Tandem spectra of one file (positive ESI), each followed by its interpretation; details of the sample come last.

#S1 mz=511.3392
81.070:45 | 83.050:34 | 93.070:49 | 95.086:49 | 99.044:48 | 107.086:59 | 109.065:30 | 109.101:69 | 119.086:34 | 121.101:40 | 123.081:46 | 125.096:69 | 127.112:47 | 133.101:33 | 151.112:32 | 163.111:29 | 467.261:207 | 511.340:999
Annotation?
Tentative composition C30H48NaO5+. (p = 0.62). Elutes at 304 s.
Annotated peaks: 511.340 C30H48NaO5+ precursor | 163.111 C11H15O+ | 151.112 C10H15O+ | 133.101 C10H13+ | 127.112 C8H15O+ | 121.101 C9H13+ | 119.086 C9H11+ | 109.101 C8H13+ | 109.065 C7H9O+ | 107.086 C8H11+ | 99.044 C5H7O2+ | 95.086 C7H11+ | 93.070 C7H9+ | 83.050 C5H7O+ | 81.070 C6H9+

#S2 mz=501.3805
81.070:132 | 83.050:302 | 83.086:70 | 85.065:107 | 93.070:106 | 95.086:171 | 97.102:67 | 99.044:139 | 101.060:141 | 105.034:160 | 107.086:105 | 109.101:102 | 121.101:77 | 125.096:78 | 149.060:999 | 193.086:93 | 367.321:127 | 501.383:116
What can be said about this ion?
By mass alone: 121.101 C9H13+, 109.101 C8H13+, 107.086 C8H11+, 101.060 C5H9O2+, 99.044 C5H7O2+, 97.102 C7H13+, 95.086 C7H11+, 93.070 C7H9+, 85.065 C5H9O+, 83.086 C6H11+, 83.050 C5H7O+, 81.070 C6H9+. Formula: undetermined. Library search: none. Elutes at 305 s.

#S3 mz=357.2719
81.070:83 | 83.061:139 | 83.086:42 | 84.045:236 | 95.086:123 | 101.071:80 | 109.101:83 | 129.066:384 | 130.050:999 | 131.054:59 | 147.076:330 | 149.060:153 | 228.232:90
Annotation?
[M+H]+ of C19H36N2O4; probably Gln-C14:0, CCCCCCCCCCCCCC(=O)NC(CCC(N)=O)C(=O)O or a near isomer. (p = 0.72). Elutes at 305 s.
Structure candidates for C19H36N2O4 [M+H]+, most likely first: Gln-C14:0, CCCCCCCCCCCCCC(=O)NC(CCC(N)=O)C(=O)O: 15% | not listed: 85%
Annotated peaks: 228.232 C14H30NO+ | 149.060 C9H9O2+ | 147.076 C5H11N2O3+ | 130.050 C5H8NO3+ | 129.066 C5H9N2O2+ | 109.101 C8H13+ | 101.071 C4H9N2O+ | 95.086 C7H11+ | 84.045 C4H6NO+ | 83.086 C6H11+ | 83.061 C4H7N2+ | 81.070 C6H9+

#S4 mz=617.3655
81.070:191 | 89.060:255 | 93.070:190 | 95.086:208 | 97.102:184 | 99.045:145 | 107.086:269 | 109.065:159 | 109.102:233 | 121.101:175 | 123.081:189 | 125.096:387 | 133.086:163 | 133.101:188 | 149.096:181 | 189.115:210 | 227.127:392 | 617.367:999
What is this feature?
By mass alone: 133.101 C10H13+, 133.086 C6H13O3+, 121.101 C9H13+, 109.102 C8H13+, 109.065 C7H9O+, 107.086 C8H11+, 99.045 C5H7O2+, 97.102 C7H13+, 95.086 C7H11+, 93.070 C7H9+, 89.060 C4H9O2+, 81.070 C6H9+. Formula candidates: C35H53O9+ (95% of fragment height); C33H54NaO9+ (95% of fragment height). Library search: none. Elutes at 306 s.

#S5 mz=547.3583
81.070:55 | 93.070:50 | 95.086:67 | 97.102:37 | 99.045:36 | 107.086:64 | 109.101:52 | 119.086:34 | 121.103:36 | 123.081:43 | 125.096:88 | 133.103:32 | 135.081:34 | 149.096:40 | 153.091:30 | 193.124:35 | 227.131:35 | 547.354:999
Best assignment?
By mass alone: 119.086 C9H11+, 109.101 C8H13+, 107.086 C8H11+, 99.045 C5H7O2+, 97.102 C7H13+, 95.086 C7H11+, 93.070 C7H9+, 81.070 C6H9+. Formula: undetermined. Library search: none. Elutes at 306 s.

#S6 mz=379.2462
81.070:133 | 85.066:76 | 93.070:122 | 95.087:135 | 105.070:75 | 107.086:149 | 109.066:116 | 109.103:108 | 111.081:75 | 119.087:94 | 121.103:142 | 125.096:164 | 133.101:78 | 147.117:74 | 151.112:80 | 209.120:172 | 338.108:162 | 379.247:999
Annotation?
C20H36NaO5+; most likely C20H36O5 as [M+Na]+. No structure assigned. A better scan would help confirm this. (p = 0.76). Elutes at 306 s.
Annotated peaks: 379.247 C20H36NaO5+ precursor | 151.112 C10H15O+ | 147.117 C11H15+ | 133.101 C10H13+ | 111.081 C7H11O+ | 107.086 C8H11+ | 105.070 C8H9+ | 93.070 C7H9+ | 81.070 C6H9+

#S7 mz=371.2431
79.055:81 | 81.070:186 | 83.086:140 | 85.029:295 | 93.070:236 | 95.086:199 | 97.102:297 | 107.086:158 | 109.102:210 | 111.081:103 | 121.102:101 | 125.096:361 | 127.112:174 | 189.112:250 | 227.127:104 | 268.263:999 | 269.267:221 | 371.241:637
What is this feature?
C20H35O6+; most likely C20H34O6 as [M+H]+. No structure assigned. (p = 0.79). Elutes at 306 s.
Annotated peaks: 371.241 C20H35O6+ precursor | 227.127 C12H19O4+ | 189.112 C9H17O4+ | 127.112 C8H15O+ | 121.102 C9H13+ | 111.081 C7H11O+ | 109.102 C8H13+ | 107.086 C8H11+ | 97.102 C7H13+ | 95.086 C7H11+ | 93.070 C7H9+ | 85.029 C4H5O2+ | 83.086 C6H11+ | 81.070 C6H9+ | 79.055 C6H7+

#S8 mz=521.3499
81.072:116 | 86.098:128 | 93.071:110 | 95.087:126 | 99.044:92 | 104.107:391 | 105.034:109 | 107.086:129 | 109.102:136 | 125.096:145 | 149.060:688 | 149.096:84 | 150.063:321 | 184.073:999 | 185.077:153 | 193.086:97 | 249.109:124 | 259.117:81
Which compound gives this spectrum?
By mass alone: 109.102 C8H13+, 107.086 C8H11+, 104.107 C5H14NO+, 99.044 C5H7O2+. Formula: undetermined. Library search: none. Elutes at 306 s.

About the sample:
Organism: Homo sapiens
Acquired on: Q Exactive
Material: skin swab
Study: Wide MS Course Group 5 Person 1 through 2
